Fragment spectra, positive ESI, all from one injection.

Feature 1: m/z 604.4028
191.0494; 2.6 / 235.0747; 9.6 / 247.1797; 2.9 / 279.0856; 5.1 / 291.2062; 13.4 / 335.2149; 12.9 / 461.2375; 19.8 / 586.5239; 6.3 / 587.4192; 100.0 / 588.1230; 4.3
Tentative composition C31H58NO10+. This scan alone may not settle the call. Some main peaks are unassigned, so the spectrum may be mixed. RT 17.1 min.

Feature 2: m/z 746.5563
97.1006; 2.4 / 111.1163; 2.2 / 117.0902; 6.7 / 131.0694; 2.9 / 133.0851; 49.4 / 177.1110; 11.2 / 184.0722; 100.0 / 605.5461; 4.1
Fragments with one fitting formula: 133.0851 C6H13O3+, 117.0902 C6H13O2+. Commonly read as 133.0851 (polyethylene glycol unit), though other structures fit. Candidate ion formulas, none certain: C41H82NO6P2+ 0.40. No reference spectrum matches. RT 17.4 min.

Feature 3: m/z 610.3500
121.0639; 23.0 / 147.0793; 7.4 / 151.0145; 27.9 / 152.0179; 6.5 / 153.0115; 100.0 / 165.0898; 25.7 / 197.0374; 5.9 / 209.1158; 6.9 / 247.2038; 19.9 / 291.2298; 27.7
Fragments with one fitting formula: 121.0639 C8H9O+. No formula scored well. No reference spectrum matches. RT 17.4 min.

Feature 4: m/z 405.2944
221.1494; 4.2 "C12H22NaO2+" / 235.1647; 6.9 "C13H24NaO2+" / 245.1486; 17.7 "C14H22NaO2+" / 303.2270; 13.8 "C18H32NaO2+" / 317.2422; 14.3 "C19H34NaO2+ (C4H8O2 lost)" / 323.2513; 7.0 / 335.2537; 8.3 "C19H36NaO3+ (C4H6O lost)" / 345.2368; 100.0 "C20H34NaO3+ (C3H8O lost)" / 349.1536; 4.8 / 387.3193; 4.5
Tentative composition C23H42NaO4+. This ion alone may not settle the call. RT 17.6 min.

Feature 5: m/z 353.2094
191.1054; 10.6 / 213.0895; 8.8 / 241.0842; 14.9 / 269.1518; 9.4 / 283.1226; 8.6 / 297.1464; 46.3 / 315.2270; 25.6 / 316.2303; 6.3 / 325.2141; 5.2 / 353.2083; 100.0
Neutral losses: CO to 325.2141, C4H8 to 297.1464. No formula scored well. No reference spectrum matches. RT 17.7 min.

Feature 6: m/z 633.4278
121.0640; 17.9 "C8H9O+" / 133.0850; 100.0 "C6H13O3+" / 165.0896; 33.1 "C10H13O2+" / 177.1109; 23.6 "C8H17O4+" / 209.1157; 16.8 "C12H17O3+" / 221.1157; 21.5 "C13H17O3+" / 233.1492; 19.6 / 247.2039; 34.2 "C17H27O+" / 291.2298; 72.6 "C19H31O2+" / 551.2570; 60.5
Tentative composition C32H61N2O10+. RT 18.1 min.
Ranked candidates for C32H57NO10 [M+NH4]+: CCCCCCCCCc1ccc(OCCOCCOCCOCCOCCOCCOCCOCCOC(N)=O)cc1 (in silico) (0.18); not listed (0.82)

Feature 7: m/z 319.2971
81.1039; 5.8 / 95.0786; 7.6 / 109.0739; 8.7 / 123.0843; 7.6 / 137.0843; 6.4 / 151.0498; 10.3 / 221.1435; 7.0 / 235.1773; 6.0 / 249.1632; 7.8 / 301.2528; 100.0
The ion is C22H39O+. This scan alone may not settle the call. Some main peaks are unassigned, so the spectrum may be mixed. RT 18.3 min.

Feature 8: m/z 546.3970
121.0639; 44.5 "C8H9O+" / 133.0849; 100.0 / 147.0793; 14.0 "C10H11O+" / 165.0897; 47.0 "C10H13O2+" / 177.1107; 17.7 / 184.0717; 20.4 "C9H12O4+•" / 209.1156; 19.2 "C12H17O3+" / 247.2037; 48.9 "C17H27O+" / 291.2296; 67.8 "C19H31O2+" / 333.2368; 7.1
Tentatively CCCCCCCCCc1ccc(OCCOCCOCCOCCOCCOCCOCCO)cc1 or a related isomer (C29H52O8, [M+NH4]+). RT 18.5 min.
Ranked candidates for C29H52O8 [M+NH4]+: CCCCCCCCCc1ccc(OCCOCCOCCOCCOCCOCCOCCO)cc1 (0.11); CCCCCCC(C)(C)c1ccc(OCCOCCOCCOCCOCCOCCOCCO)cc1 (0.11); not listed (0.78)

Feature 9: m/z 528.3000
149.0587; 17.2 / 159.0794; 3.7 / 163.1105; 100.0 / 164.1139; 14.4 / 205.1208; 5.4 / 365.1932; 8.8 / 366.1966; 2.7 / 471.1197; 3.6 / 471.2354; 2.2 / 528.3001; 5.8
Tentative composition C31H43O7+. The selected precursor is its M+1 isotope peak. RT 19.5 min.

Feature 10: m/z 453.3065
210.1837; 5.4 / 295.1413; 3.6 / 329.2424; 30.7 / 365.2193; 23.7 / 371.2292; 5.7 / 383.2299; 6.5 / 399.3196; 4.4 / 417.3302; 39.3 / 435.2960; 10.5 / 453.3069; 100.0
Neutral losses: H2O to 435.2960, HCl to 417.3302. No formula scored well. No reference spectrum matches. RT 20.3 min.

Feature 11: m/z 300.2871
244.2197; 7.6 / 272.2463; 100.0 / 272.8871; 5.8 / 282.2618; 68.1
The ion is C18H38NO2+. Some main peaks are unassigned, so the spectrum may be mixed. RT 20.5 min.

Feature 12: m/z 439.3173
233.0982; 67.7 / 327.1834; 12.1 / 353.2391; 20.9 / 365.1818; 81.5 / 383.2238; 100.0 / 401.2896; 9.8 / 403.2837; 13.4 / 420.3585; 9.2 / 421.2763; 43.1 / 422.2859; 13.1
The ion is C29H43O3+. This scan alone may not settle the call. Some main peaks are unassigned, so the spectrum may be mixed. RT 21.1 min.

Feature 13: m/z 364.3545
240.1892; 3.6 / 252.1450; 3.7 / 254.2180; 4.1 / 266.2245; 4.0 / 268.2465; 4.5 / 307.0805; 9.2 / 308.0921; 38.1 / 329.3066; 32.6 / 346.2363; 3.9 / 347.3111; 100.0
The ion is C24H46NO+. This scan alone may not settle the call. Some main peaks are unassigned, so the spectrum may be mixed. RT 21.2 min.

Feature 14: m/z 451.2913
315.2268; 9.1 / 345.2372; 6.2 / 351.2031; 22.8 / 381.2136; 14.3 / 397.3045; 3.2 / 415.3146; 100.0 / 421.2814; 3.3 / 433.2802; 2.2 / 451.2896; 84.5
Neutral losses: HCl to 415.3146. No formula scored well. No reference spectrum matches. RT 22.6 min.

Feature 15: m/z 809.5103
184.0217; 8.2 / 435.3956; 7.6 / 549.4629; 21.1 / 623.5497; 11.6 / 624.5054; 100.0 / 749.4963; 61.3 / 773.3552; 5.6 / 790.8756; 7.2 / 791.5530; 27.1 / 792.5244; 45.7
Tentative composition C41H78O13P+. This scan alone may not settle the call. RT 24.0 min.

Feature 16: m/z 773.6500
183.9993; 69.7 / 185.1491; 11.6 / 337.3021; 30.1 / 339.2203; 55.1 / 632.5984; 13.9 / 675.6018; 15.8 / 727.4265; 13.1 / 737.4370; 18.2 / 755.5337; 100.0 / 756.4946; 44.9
Tentative composition C44H90N2O6P+. This scan alone may not settle the call. RT 24.0 min.

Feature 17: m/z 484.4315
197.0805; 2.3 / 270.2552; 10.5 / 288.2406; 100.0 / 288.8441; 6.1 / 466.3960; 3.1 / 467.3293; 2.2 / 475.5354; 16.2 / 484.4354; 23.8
Tentative composition C29H58NO4+. This scan alone may not settle the call. Some main peaks are unassigned, so the spectrum may be mixed. RT 24.6 min.

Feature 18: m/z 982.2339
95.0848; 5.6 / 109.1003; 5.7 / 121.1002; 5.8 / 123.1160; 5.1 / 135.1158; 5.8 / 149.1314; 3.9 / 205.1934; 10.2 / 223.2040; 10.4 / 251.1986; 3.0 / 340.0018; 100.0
Fragments with one fitting formula: 135.1158 C10H15+, 123.1160 C9H15+, 121.1002 C9H13+, 109.1003 C8H13+, 95.0848 C7H11+. No formula scored well. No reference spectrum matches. RT 25.3 min.

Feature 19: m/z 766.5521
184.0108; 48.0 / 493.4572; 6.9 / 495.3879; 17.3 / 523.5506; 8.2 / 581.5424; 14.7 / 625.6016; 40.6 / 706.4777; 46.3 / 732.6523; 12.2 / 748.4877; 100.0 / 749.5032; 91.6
Tentative composition C40H81NO10P+. This scan alone may not settle the call. Some main peaks are unassigned, so the spectrum may be mixed. RT 26.2 min.

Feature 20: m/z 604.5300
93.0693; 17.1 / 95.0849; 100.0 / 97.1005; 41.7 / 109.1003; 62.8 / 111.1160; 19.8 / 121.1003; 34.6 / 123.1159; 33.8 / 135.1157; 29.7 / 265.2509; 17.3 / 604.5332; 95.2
Fragments with one fitting formula: 135.1157 C10H15+, 123.1159 C9H15+, 121.1003 C9H13+, 111.1160 C8H15+, 109.1003 C8H13+, 97.1005 C7H13+, 95.0849 C7H11+, 93.0693 C7H9+. Candidate ion formulas, none certain: C35H74NO4S+ 0.11. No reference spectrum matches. RT 26.3 min.

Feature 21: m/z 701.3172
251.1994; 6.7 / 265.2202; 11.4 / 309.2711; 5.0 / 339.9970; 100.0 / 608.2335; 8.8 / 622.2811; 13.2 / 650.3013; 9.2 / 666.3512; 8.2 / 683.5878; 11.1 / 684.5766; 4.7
Candidate ion formulas, none certain: C41H47F2N2O4S+ 0.84. If right, neutral C41H46F2N2O4S, [M+H]+. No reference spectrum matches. RT 26.6 min.

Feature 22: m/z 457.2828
298.3077; 2.1 / 345.1582; 27.8 "C20H26O3P+" / 383.2179; 2.4 / 401.2209; 100.0 "C24H34O3P+ (C4H8 lost)" / 457.2828; 93.5 "C28H42O3P+ precursor"
Ion C28H42O3P+, likely [M+H]+ of C28H41O3P; structure open. RT 27.1 min.
Ranked candidates for C28H41O3P [M+H]+: CC(C)(C)c1cc(C(C)(C)C)c2op(O)oc3c(C(C)(C)C)cc(C(C)(C)C)cc3c2c1 (0.27); not listed (0.73)

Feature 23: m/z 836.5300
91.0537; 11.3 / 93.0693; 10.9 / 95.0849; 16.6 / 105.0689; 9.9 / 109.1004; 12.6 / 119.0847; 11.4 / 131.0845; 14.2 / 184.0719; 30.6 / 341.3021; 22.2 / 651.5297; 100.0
Fragments with one fitting formula: 131.0845 C10H11+, 119.0847 C9H11+, 109.1004 C8H13+, 105.0689 C8H9+, 95.0849 C7H11+, 93.0693 C7H9+, 91.0537 C7H7+. No formula scored well. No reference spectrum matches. RT 27.3 min.

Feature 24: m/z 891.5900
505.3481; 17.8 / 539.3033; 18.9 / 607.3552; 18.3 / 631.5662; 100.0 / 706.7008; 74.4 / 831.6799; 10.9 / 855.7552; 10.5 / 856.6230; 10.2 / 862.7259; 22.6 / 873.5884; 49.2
Tentative composition C47H88O13P+. RT 28.9 min.

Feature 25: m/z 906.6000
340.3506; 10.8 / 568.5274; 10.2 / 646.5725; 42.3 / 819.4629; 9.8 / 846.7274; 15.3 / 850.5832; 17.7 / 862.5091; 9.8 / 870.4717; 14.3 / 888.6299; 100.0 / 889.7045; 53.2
Tentative composition C47H89NO13P+. Some main peaks are unassigned, so the spectrum may be mixed. RT 29.3 min.

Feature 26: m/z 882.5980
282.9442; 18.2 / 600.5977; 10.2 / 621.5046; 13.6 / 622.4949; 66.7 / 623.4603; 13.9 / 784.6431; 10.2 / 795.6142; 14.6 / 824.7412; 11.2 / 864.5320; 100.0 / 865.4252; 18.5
Tentative composition C45H89NO13P+. This ion alone may not settle the call. RT 30.0 min.

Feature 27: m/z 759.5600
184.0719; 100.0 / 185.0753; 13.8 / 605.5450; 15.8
Candidate ion formulas, none certain: C41H80N2O8P+ 0.46. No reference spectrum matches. RT 30.9 min.

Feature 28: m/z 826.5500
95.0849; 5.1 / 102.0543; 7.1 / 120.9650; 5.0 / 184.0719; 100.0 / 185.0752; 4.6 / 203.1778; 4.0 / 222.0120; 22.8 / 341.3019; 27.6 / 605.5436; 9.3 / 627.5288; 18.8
Fragments with one fitting formula: 102.0543 C4H8NO2+, 95.0849 C7H11+. No formula scored well. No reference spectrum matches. RT 31.6 min.

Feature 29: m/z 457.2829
345.1587; 18.0 "C20H26O3P+" / 401.2208; 83.8 "C24H34O3P+ (C4H8 lost)" / 457.2834; 100.0 "C28H42O3P+ precursor"
Ion C28H42O3P+, likely [M+H]+ of C28H41O3P; structure open. RT 31.9 min.
Ranked candidates for C28H41O3P [M+H]+: CC(C)(C)c1cc(C(C)(C)C)c2op(O)oc3c(C(C)(C)C)cc(C(C)(C)C)cc3c2c1 (0.27); not listed (0.73)

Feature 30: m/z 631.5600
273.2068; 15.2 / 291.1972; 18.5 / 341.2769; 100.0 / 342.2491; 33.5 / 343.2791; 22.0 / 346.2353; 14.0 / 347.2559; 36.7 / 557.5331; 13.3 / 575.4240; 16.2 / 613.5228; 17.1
The ion is C41H75O4+. This scan alone may not settle the call. RT 33.0 min.

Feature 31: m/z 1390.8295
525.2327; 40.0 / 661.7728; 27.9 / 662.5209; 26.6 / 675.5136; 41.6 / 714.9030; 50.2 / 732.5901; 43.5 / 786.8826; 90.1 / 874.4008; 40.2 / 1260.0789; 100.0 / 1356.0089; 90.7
Tentative composition C66H124N3O27+. This ion alone may not settle the call. Some main peaks are unassigned, so the spectrum may be mixed. RT 33.8 min.

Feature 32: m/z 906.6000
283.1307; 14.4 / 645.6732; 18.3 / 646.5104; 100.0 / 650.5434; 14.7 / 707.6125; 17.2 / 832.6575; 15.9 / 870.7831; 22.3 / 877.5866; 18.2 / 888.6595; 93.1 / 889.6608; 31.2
Tentative composition C47H89NO13P+. RT 33.8 min.

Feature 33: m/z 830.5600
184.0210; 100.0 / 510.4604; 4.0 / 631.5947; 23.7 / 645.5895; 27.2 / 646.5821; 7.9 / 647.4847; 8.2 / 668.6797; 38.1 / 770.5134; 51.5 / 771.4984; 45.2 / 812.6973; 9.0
Tentative composition C46H82NNaO8P+. RT 35.8 min.

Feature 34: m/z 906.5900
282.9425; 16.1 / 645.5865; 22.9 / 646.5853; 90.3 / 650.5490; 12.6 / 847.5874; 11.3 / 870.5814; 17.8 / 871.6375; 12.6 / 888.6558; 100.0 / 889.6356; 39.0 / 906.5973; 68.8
Tentative composition C47H87NO13P+. The selected precursor is its M+2 isotope peak. RT 36.3 min.

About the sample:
Organism: Homo sapiens
Acquired on: LTQ Orbitrap Velos
Preparation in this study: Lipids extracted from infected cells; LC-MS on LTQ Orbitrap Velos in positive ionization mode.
Study design: Lipidomics of human 2B4 cells mock-infected or infected with icSARS-CoV or the icSARS-CoV delta ORF6 mutant at MOI 5. Cells were harvested over a time course from 0 to 72 h post-infection, with replicates per group.
Method: lipidomics, positive ionization, LTQ Orbitrap Velos
Dose: MOI 5
Treatment: icSARS-CoV delta ORF6 mutant infection
Strain: 2B4
Time: 24 h post-infection
Material: cells
Study: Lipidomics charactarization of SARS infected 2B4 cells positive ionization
Keywords: proteomics
